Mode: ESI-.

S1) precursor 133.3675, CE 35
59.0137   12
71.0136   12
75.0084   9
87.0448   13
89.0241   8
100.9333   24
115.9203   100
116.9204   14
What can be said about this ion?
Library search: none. No formula scored well. tR 11.7 min.

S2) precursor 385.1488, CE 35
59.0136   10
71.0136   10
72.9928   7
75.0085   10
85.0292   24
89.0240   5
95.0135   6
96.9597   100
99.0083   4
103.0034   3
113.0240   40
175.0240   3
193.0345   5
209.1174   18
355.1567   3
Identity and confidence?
Likely formula C18H26O9 ([M-H]-, ion C18H25O9-). The spectrum may be mixed. tR 6.8 min.

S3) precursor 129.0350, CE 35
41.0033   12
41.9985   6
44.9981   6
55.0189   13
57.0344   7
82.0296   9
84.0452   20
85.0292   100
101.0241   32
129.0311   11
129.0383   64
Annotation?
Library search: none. No formula scored well. tR 9.6 min.

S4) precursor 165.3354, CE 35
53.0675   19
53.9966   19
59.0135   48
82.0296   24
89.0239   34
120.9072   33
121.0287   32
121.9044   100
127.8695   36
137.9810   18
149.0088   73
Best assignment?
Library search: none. No formula scored well. tR 10.6 min.

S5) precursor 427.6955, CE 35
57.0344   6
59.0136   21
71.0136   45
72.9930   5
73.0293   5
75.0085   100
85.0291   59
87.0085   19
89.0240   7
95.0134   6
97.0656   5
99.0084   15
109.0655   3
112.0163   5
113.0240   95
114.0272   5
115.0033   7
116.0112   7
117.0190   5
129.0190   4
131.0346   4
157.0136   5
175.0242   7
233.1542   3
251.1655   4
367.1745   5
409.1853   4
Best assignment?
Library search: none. No formula scored well. Low-mass fragments fit 157.0136 C6H5O5-, 115.0033 C4H3O4-, 113.0240 C5H5O3-, 99.0084 C4H3O3-, 97.0656 C6H9O-, 95.0134 C5H3O2-, 89.0240 C3H5O3-, 87.0085 C3H3O3-, 85.0291 C4H5O2-, 75.0085 C2H3O3-, 71.0136 C3H3O2-, 59.0136 C2H3O2-, 57.0344 C3H5O-. tR 7.0 min.

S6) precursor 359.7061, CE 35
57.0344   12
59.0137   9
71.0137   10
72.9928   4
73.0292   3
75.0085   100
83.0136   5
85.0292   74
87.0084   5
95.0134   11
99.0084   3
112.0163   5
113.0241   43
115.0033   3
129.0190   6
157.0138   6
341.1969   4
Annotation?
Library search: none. No formula scored well. Low-mass fragments fit 157.0138 C6H5O5-, 129.0190 C5H5O4-, 113.0241 C5H5O3-, 95.0134 C5H3O2-, 87.0084 C3H3O3-, 85.0292 C4H5O2-, 75.0085 C2H3O3-, 71.0137 C3H3O2-, 59.0137 C2H3O2-, 57.0344 C3H5O-. tR 8.0 min.

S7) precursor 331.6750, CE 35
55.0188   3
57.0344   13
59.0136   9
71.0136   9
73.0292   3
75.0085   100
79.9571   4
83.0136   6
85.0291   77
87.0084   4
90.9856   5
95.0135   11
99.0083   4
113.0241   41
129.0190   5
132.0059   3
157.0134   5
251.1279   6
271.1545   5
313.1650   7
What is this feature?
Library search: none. No formula scored well. Low-mass fragments fit 129.0190 C5H5O4-, 113.0241 C5H5O3-, 95.0135 C5H3O2-, 85.0291 C4H5O2-, 83.0136 C4H3O2-, 75.0085 C2H3O3-, 71.0136 C3H3O2-, 59.0136 C2H3O2-, 57.0344 C3H5O-. tR 7.6 min.

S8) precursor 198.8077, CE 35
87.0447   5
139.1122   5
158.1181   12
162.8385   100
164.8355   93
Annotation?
Likely inorganic or metal-containing ion. (p = 0.80) The spectrum may be mixed. tR 8.1 min.

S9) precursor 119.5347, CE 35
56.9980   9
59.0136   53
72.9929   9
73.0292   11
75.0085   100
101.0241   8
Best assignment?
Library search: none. No formula scored well. tR 9.2 min.

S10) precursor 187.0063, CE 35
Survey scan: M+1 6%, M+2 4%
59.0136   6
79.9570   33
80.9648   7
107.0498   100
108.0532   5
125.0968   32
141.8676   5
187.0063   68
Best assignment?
Likely p-Cresol sulfate, Cc1ccc(OS(=O)(=O)O)cc1 (C7H8O4S, [M-H]-). Likely class: Organic sulfuric acids and derivatives. (p = 0.71). tR 10.3 min.
Fragment ions: 59.0136 C2H3O2- (loss of C5H4O2S); 80.9648 HO3S- (loss of C7H6O); 107.0498 C7H7O- (*Oc1ccc(C)cc1); 187.0063 C7H7O4S- (precursor)
Ranked candidates for C7H8O4S [M-H]-: p-Cresol sulfate, Cc1ccc(OS(=O)(=O)O)cc1: 0.71; o-cresol sulfate, Cc1ccccc1OS(=O)(=O)O: 0.05; other: 0.24

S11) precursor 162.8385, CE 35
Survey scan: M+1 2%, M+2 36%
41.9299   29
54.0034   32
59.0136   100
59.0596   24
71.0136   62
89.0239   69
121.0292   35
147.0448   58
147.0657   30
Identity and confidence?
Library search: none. No formula scored well. tR 8.7 min.

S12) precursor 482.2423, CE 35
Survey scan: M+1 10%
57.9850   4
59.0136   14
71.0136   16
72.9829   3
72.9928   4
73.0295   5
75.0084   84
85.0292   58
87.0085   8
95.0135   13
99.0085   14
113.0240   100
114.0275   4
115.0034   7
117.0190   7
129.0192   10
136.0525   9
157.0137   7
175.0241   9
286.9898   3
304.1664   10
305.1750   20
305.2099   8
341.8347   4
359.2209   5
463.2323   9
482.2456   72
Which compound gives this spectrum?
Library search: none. Ranked ion formulas (unconfirmed): C21H42NO7P2- 0.83. Top candidate: [M-H]- of C21H43NO7P2. Under C21H42NO7P2-: assigned ions: 305.1750 C18H25O4-, 304.1664 C14H27NO4P-, 129.0192 C5H5O4-, 117.0190 C4H5O4-, 115.0034 C4H3O4-, 113.0240 C5H5O3-, 99.0085 C4H3O3-, 95.0135 C5H3O2-, 87.0085 C3H3O3-, 85.0292 C4H5O2-, 75.0084 C2H3O3-, 73.0295 C3H5O2-, 72.9928 C2HO3-, 71.0136 C3H3O2-, 59.0136 C2H3O2-. tR 7.1 min.

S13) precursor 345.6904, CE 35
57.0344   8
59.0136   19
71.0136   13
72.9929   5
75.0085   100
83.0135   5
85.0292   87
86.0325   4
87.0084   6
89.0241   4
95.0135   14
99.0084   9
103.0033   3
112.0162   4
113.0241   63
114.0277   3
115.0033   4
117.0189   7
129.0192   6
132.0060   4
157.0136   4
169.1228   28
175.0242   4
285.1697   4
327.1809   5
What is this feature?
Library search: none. No formula scored well. Low-mass fragments fit 129.0192 C5H5O4-, 117.0189 C4H5O4-, 113.0241 C5H5O3-, 99.0084 C4H3O3-, 95.0135 C5H3O2-, 87.0084 C3H3O3-, 85.0292 C4H5O2-, 75.0085 C2H3O3-, 72.9929 C2HO3-, 71.0136 C3H3O2-, 59.0136 C2H3O2-, 57.0344 C3H5O-. tR 7.8 min.

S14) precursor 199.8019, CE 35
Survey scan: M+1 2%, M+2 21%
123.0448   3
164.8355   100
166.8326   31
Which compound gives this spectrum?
Likely inorganic or metal-containing ion. (p = 0.65). tR 10.7 min.

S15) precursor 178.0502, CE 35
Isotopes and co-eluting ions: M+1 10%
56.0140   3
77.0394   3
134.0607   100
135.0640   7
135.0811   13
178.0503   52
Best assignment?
Ion formula probably C9H8NO3-. The call may need more than this one scan. (p = 0.83). tR 7.2 min.
Fragment ions: 134.0607 C8H8NO- (loss of CO2); 178.0503 C9H8NO3- (precursor)

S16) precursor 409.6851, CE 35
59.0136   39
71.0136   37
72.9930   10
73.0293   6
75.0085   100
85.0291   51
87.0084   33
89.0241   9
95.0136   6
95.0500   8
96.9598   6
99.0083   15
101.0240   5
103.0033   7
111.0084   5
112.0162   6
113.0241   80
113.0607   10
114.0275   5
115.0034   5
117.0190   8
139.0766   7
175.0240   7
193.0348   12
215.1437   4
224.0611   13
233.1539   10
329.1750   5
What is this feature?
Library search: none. No formula scored well. Low-mass fragments fit 117.0190 C4H5O4-, 113.0607 C6H9O2-, 113.0241 C5H5O3-, 103.0033 C3H3O4-, 99.0083 C4H3O3-, 95.0500 C6H7O-, 95.0136 C5H3O2-, 89.0241 C3H5O3-, 87.0084 C3H3O3-, 85.0291 C4H5O2-, 75.0085 C2H3O3-, 73.0293 C3H5O2-, 72.9930 C2HO3-, 71.0136 C3H3O2-, 59.0136 C2H3O2-. tR 7.7 min.

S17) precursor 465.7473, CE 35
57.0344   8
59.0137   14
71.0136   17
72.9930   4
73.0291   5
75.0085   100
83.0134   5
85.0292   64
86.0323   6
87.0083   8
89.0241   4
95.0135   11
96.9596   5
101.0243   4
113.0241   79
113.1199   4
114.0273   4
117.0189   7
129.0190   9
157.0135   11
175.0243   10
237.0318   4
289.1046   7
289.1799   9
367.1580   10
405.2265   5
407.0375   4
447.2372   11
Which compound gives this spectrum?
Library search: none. No formula scored well. Low-mass fragments fit 157.0135 C6H5O5-, 129.0190 C5H5O4-, 117.0189 C4H5O4-, 113.0241 C5H5O3-, 95.0135 C5H3O2-, 87.0083 C3H3O3-, 85.0292 C4H5O2-, 75.0085 C2H3O3-, 73.0291 C3H5O2-, 71.0136 C3H3O2-, 59.0137 C2H3O2-, 57.0344 C3H5O-. tR 7.7 min.

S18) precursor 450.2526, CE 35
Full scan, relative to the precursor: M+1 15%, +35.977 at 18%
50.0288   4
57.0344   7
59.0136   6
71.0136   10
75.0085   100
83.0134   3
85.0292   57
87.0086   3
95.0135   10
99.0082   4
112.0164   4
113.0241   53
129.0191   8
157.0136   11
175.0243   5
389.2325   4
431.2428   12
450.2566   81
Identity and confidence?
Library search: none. Ranked ion formulas (unconfirmed): C21H42NO5P2- 0.51. Top candidate: [M-H]- of C21H43NO5P2. Under C21H42NO5P2-: fragment formulas: 95.0135 C5H3O2-, 85.0292 C4H5O2-, 71.0136 C3H3O2-, 59.0136 C2H3O2-, 57.0344 C3H5O-. tR 8.6 min.

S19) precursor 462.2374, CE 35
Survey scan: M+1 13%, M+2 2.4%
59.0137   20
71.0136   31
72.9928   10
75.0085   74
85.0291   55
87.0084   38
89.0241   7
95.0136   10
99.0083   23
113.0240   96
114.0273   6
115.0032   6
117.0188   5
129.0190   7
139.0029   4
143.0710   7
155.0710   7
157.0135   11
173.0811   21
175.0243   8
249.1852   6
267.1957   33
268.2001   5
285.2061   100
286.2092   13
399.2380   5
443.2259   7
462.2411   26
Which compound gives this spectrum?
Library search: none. Ranked ion formulas (unconfirmed): C18H42NO8P2- 0.39; C27H32N3O4- 0.12. Low-mass fragments fit 173.0811 C8H13O4-, 157.0135 C6H5O5-, 155.0710 C8H11O3-, 143.0710 C7H11O3-, 129.0190 C5H5O4-, 117.0188 C4H5O4-, 115.0032 C4H3O4-, 113.0240 C5H5O3-, 99.0083 C4H3O3-, 95.0136 C5H3O2-, 89.0241 C3H5O3-, 87.0084 C3H3O3-, 85.0291 C4H5O2-, 75.0085 C2H3O3-, 72.9928 C2HO3-, 71.0136 C3H3O2-, 59.0137 C2H3O2-. tR 7.5 min.

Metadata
Acquired on: Thermo Orbitrap Exploris 480
Preparation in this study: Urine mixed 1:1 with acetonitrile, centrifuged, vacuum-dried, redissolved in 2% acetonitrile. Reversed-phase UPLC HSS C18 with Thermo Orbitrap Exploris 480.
Run details: run type: pooled QC; chromatography: Reversed phase; ACQUITY UPLC HSS C18 (100 x 2.1mm,1.8um); sample source: Solvent Mixture; material: Urine
Project: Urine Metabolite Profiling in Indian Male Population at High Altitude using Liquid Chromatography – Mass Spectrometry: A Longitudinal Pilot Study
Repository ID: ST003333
